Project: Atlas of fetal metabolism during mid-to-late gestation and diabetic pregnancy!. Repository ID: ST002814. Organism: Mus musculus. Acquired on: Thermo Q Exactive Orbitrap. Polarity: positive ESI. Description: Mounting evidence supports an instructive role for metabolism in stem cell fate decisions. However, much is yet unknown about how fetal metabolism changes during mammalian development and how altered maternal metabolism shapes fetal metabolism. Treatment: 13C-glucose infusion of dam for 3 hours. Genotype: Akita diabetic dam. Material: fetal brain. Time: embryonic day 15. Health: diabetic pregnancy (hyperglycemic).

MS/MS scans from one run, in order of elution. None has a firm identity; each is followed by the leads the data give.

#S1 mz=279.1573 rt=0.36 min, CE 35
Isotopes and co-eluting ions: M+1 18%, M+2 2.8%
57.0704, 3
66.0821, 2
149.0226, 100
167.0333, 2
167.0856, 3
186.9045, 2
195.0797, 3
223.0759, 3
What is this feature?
[M+H]+ of C16H22O4; a weak lead is Dibutyl phthalate, CCCCOC(=O)c1ccccc1C(=O)OCCCC or something close to it.
Structure candidates for C16H22O4 [M+H]+, most likely first: 54% Dibutyl phthalate, CCCCOC(=O)c1ccccc1C(=O)OCCCC; 11% Diisobutyl phthalate, CC(C)COC(=O)c1ccccc1C(=O)OCC(C)C; 35% something else
Peak formulas, by exact mass: m/z 149.0226 C8H5O3+

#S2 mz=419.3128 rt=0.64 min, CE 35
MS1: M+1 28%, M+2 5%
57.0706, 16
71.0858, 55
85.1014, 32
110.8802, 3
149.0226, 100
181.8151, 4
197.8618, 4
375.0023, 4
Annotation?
Likely formula C26H42O4 ([M+H]+, ion C26H43O4+). Likely class: Benzene and substituted derivatives.
Structure candidates for C26H42O4 [M+H]+, most likely first: 30% Diisononyl phthalate, CC(C)CCCCCCOC(=O)c1ccccc1C(=O)OCCCCCCC(C)C; 5% Bis(3,5,5-trimethylhexyl) phthalate, CC(CCOC(=O)c1ccccc1C(=O)OCCC(C)CC(C)(C)C)CC(C)(C)C; 3% bis(2,4-dimethylheptyl) benzene-1,2-dicarboxylate, CCCC(C)CC(C)COC(=O)c1ccccc1C(=O)OCC(C)CC(C)CCC; 62% something else
Peak formulas, by exact mass: m/z 57.0706 C4H9+; m/z 71.0858 C5H11+; m/z 85.1014 C6H13+; m/z 149.0226 C8H5O3+

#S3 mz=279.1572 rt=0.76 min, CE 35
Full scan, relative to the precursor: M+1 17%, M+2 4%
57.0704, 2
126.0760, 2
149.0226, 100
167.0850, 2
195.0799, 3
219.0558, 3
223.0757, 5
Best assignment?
Likely formula C16H22O4 ([M+H]+, ion C16H23O4+).
Structure candidates for C16H22O4 [M+H]+, most likely first: 30% Dibutyl phthalate, CCCCOC(=O)c1ccccc1C(=O)OCCCC; 6% Diisobutyl phthalate, CC(C)COC(=O)c1ccccc1C(=O)OCC(C)C; 64% something else
Peak formulas, by exact mass: m/z 149.0226 C8H5O3+

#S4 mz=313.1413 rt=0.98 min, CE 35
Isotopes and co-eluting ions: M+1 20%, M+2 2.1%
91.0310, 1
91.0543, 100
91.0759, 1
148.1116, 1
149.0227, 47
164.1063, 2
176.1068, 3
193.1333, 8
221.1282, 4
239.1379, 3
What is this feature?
Likely Benzyl butyl phthalate, CCCCOC(=O)c1ccccc1C(=O)OCc1ccccc1 or a close isomer (C19H20O4, [M+H]+). Likely class: Benzene and substituted derivatives.
Structure candidates for C19H20O4 [M+H]+, most likely first: 86% Benzyl butyl phthalate, CCCCOC(=O)c1ccccc1C(=O)OCc1ccccc1; 14% something else
Peak formulas, by exact mass: m/z 91.0543 C7H7+; m/z 149.0227 C8H5O3+

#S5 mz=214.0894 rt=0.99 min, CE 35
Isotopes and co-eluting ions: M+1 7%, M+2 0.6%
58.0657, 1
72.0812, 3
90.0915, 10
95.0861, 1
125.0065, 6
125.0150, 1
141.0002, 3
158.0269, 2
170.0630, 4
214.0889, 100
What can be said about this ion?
Precursor loses C4H8 to 158.0269. Low-mass fragments fit 95.0861 C7H11+, 90.0915 C4H12NO+, 72.0812 C4H10N+, 58.0657 C3H8N+.

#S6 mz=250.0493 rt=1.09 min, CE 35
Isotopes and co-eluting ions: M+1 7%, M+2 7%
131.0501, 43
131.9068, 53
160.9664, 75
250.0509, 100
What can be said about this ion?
Composition C7H17KNO4S+; not identified further. This ion alone may not settle the call.

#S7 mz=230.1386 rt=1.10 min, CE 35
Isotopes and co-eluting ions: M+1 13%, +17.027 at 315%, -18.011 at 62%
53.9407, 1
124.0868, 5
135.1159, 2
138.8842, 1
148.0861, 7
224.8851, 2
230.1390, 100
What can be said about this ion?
Composition C12H16N5+; not identified further. This scan alone may not settle the call.
Peak formulas, by exact mass: m/z 124.0868 C6H10N3+; m/z 148.0861 C8H10N3+ (loss of C4H6N2); m/z 230.1390 C12H16N5+ (precursor)

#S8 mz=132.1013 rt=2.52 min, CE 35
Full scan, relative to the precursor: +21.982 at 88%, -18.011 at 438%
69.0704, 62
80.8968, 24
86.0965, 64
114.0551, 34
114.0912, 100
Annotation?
Likely formula C6H13NO2 ([M+H]+, ion C6H14NO2+).
Structure candidates for C6H13NO2 [M+H]+, most likely first: 27% Aminocaproic acid, NCCCCCC(=O)O; 73% something else
Peak formulas, by exact mass: m/z 69.0704 C5H9+ (loss of CH5NO2); m/z 86.0965 C5H12N+ (loss of CH2O2); m/z 114.0912 C6H12NO+ (loss of H2O)

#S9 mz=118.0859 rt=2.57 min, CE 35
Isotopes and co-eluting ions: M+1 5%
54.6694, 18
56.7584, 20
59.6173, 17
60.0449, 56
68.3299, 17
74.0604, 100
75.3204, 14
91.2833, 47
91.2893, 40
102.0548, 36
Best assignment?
Composition C5H12NO2+; not identified further.
Peak formulas, by exact mass: m/z 60.0449 C2H6NO+ (loss of C3H6O); m/z 74.0604 C3H8NO+ (loss of C2H4O); m/z 102.0548 C4H8NO2+ (loss of CH4)

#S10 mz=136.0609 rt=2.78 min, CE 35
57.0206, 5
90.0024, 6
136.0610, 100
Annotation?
Ion formula probably C5H6N5+. This scan alone may not settle the call. The spectrum may be mixed.

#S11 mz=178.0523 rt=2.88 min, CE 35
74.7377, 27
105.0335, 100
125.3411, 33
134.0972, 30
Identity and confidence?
Ion formula probably C6H12NO3S+. This scan alone may not settle the call. Much of the strong signal is not assigned to this ion. The spectrum may be mixed.

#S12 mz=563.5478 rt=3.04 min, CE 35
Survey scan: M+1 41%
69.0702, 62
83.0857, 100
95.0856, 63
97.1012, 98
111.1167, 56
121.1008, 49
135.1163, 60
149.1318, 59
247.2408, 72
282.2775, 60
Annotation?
Composition C36H71N2O2+; not identified further. This scan alone may not settle the call.
Peak formulas, by exact mass: m/z 69.0702 C5H9+; m/z 83.0857 C6H11+; m/z 95.0856 C7H11+; m/z 97.1012 C7H13+; m/z 111.1167 C8H15+; m/z 121.1008 C9H13+; m/z 135.1163 C10H15+; m/z 149.1318 C11H17+; m/z 247.2408 C18H31+; m/z 282.2775 C18H36NO+

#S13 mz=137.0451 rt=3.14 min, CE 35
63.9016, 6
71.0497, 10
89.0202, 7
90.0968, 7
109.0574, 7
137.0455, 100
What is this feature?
Ion formula probably C5H5N4O+.

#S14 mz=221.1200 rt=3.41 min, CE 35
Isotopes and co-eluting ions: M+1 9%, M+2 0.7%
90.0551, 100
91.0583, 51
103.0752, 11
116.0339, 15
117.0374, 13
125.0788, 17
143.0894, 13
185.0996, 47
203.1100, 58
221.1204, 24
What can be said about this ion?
Composition C9H18NO5+; not identified further. What was isolated is the M+1 isotope of that ion.

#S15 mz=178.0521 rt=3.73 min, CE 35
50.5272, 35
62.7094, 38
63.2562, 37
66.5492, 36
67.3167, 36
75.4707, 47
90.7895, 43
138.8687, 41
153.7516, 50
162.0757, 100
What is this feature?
Composition C6H12NO3S+; not identified further. This scan alone may not settle the call. Much of the strong signal is not assigned to this ion. The spectrum may be mixed.

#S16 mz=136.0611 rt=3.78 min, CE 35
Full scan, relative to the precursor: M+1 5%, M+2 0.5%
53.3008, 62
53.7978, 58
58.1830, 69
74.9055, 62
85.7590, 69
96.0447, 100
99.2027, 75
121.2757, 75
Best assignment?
Ion formula probably C5H6N5+. This scan alone may not settle the call. Much of the strong signal is not assigned to this ion.

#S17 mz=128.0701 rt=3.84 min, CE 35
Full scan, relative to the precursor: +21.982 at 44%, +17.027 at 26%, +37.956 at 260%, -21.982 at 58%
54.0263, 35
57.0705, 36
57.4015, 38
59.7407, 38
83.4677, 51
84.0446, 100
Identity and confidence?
Likely formula C6H9NO2 ([M+H]+, ion C6H10NO2+). Much of the strong signal is not assigned to this ion.

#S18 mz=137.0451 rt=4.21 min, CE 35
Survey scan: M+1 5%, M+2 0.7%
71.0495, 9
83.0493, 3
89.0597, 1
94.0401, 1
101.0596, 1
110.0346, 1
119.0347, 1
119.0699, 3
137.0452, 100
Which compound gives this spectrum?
Composition C5H5N4O+; not identified further.

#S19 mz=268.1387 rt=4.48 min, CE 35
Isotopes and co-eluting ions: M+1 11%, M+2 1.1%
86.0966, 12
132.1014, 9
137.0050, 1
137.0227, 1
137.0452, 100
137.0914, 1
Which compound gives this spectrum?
Likely formula C11H17N5O3 ([M+H]+, ion C11H18N5O3+). This scan alone may not settle the call.
Peak formulas, by exact mass: m/z 86.0966 C5H12N+; m/z 132.1014 C6H14NO2+; m/z 137.0452 C5H5N4O+

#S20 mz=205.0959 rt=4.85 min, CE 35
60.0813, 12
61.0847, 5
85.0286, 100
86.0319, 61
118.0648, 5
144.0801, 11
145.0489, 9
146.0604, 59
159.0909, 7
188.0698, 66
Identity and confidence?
[M+H]+ of C11H12N2O2, probably Tryptophan, NC(Cc1c[nH]c2ccccc12)C(=O)O. Likely class: Indoles and derivatives. The spectrum may be mixed.
Structure candidates for C11H12N2O2 [M+H]+, most likely first: 80% Tryptophan, NC(Cc1c[nH]c2ccccc12)C(=O)O; 20% something else
Peak formulas, by exact mass: m/z 85.0286 C4H5O2+; m/z 118.0648 C8H8N+ (loss of C3H5NO2); m/z 144.0801 C10H10N+ (loss of CH3NO2); m/z 146.0604 C9H8NO+ (loss of C2H5NO); m/z 159.0909 C10H11N2+ tryptophan immonium; m/z 188.0698 C11H10NO2+ (loss of NH3)

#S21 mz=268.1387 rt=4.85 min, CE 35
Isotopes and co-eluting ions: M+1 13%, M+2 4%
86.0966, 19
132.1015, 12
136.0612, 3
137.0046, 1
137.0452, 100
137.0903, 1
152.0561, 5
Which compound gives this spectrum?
Likely formula C11H17N5O3 ([M+H]+, ion C11H18N5O3+).
Peak formulas, by exact mass: m/z 86.0966 C5H12N+; m/z 132.1015 C6H14NO2+; m/z 137.0452 C5H5N4O+; m/z 152.0561 C5H6N5O+

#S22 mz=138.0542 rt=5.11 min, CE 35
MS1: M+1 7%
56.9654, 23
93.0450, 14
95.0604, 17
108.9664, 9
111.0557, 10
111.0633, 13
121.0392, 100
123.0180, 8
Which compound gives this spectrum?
Ion formula probably C7H8NO2+. Much of the strong signal is not assigned to this ion.

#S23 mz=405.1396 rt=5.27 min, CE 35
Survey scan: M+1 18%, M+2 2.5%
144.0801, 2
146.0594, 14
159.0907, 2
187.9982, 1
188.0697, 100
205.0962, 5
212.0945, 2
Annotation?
Formula candidates: C21H22N2NaO5+ 0.85; C18H21N4O7+ 0.09. Top candidate: [M+Na]+ of C21H22N2O5. Assuming C21H22N2NaO5+: peaks explained: 205.0962 C11H13N2O2+, 188.0697 C11H10NO2+, 146.0594 C9H8NO+.

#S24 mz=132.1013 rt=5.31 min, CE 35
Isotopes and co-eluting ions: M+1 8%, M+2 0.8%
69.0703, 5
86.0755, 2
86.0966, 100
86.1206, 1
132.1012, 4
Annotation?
Likely formula C6H13NO2 ([M+H]+, ion C6H14NO2+).
Structure candidates for C6H13NO2 [M+H]+, most likely first: 30% Norleucine, CCCCC(N)C(=O)O; 14% Leucine, CC(C)CC(N)C(=O)O; 4% Isoleucine, CCC(C)C(N)C(=O)O; 52% something else
Peak formulas, by exact mass: m/z 69.0703 C5H9+ (loss of CH5NO2); m/z 86.0966 C5H12N+ (loss of CH2O2); m/z 132.1012 C6H14NO2+ (precursor)

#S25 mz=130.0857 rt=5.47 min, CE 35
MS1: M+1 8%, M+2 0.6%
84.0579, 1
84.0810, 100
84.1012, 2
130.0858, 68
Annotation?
Likely formula C6H11NO2 ([M+H]+, ion C6H12NO2+).
Structure candidates for C6H11NO2 [M+H]+, most likely first: 11% cycloleucine, NC1(C(=O)O)CCCC1; 3% Pipecolic acid, O=C(O)C1CCCCN1; 86% something else
Peak formulas, by exact mass: m/z 84.0810 C5H10N+ (loss of CH2O2); m/z 130.0858 C6H12NO2+ (precursor)

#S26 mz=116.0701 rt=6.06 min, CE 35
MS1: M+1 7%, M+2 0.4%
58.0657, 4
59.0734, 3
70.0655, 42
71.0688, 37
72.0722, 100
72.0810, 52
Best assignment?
Ion formula probably C5H10NO2+. Much of the strong signal is not assigned to this ion.

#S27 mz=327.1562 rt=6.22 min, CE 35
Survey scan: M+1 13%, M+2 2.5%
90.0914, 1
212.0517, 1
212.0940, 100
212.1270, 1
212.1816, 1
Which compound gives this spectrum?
Formula candidates: C12H27N2O6S+ 0.78. Top candidate: [M+H]+ of C12H26N2O6S.

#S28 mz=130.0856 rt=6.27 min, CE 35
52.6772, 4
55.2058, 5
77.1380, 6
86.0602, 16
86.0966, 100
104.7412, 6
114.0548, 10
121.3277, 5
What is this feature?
Composition C6H12NO2+; not identified further.
Peak formulas, by exact mass: m/z 86.0602 C4H8NO+ (loss of C2H4O); m/z 86.0966 C5H12N+ (loss of CO2); m/z 114.0548 C5H8NO2+ (loss of CH4)

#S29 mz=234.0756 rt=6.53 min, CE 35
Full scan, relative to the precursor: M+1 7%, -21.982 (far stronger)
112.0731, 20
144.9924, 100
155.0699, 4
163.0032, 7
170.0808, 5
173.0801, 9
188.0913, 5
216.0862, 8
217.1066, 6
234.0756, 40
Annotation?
[M+Na]+ of C7H17NO4S; best candidate, uncertain: C[N+](C)(CCO)CCCS(=O)(=O)[O-].
Structure candidates for C7H17NO4S [M+Na]+, most likely first: 57% C[N+](C)(CCO)CCCS(=O)(=O)[O-]; 43% something else
Peak formulas, by exact mass: m/z 112.0731 C4H11NNaO+; m/z 144.9924 C3H6NaO3S+ (loss of C4H11NO); m/z 163.0032 C3H8NaO4S+ (loss of C4H9N); m/z 234.0756 C7H17NNaO4S+ (precursor)

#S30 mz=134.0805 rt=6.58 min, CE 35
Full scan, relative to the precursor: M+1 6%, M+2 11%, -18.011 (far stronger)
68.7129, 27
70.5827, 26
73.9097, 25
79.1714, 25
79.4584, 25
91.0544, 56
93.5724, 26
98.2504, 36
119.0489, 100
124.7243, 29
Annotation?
Composition C5H12NO3+; not identified further. Much of the strong signal is not assigned to this ion.

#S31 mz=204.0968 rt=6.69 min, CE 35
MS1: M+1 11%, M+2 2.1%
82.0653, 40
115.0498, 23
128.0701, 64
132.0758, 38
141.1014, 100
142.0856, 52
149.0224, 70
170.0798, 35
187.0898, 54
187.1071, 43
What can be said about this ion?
Low-mass fragments fit 115.0498 C4H7N2O2+.

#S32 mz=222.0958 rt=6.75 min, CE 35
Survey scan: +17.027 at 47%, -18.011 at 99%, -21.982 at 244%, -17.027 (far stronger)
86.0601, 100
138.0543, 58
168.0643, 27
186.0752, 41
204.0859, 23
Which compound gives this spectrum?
Likely formula C8H15NO6 ([M+H]+, ion C8H16NO6+).
Structure candidates for C8H15NO6 [M+H]+, most likely first: 11% N-Acetyl-D-Mannosamine, CC(=O)NC(C=O)C(O)C(O)C(O)CO; 89% something else
Peak formulas, by exact mass: m/z 86.0601 C4H8NO+; m/z 138.0543 C7H8NO2+ (loss of CH8O4); m/z 168.0643 C8H10NO3+ (loss of 3 H2O); m/z 186.0752 C8H12NO4+ (loss of 2 H2O); m/z 204.0859 C8H14NO5+ (loss of H2O)

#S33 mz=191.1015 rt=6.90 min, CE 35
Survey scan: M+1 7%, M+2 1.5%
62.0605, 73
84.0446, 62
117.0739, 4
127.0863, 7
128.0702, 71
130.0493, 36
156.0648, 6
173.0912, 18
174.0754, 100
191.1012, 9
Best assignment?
[M+H]+ of C7H14N2O4; best candidate, uncertain: n5-(2-hydroxyethyl)-l-glutamine, NC(CCC(=O)NCCO)C(=O)O.
Structure candidates for C7H14N2O4 [M+H]+, most likely first: 65% n5-(2-hydroxyethyl)-l-glutamine, NC(CCC(=O)NCCO)C(=O)O; 12% 2-amino-5-(2-aminoethoxy)-5-oxopentanoic acid, NCCOC(=O)CCC(N)C(=O)O; 23% something else
Peak formulas, by exact mass: m/z 62.0605 C2H8NO+; m/z 84.0446 C4H6NO+; m/z 127.0863 C6H11N2O+ (loss of CH2O2 + H2O); m/z 128.0702 C6H10NO2+ (loss of CH5NO2); m/z 130.0493 C5H8NO3+ (loss of C2H7NO); m/z 156.0648 C7H10NO3+ (loss of H2O + NH3); m/z 173.0912 C7H13N2O3+ (loss of H2O); m/z 174.0754 C7H12NO4+ (loss of NH3); m/z 191.1012 C7H15N2O4+ (precursor)

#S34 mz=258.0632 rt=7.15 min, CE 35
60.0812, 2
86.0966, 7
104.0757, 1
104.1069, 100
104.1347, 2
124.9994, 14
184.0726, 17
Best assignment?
Low-mass fragments fit 104.1069 C5H14NO+, 86.0966 C5H12N+. Often a marker: 104.1069 (choline); isomers are possible. Formula candidates: C7H18NO5P2+ 0.08.
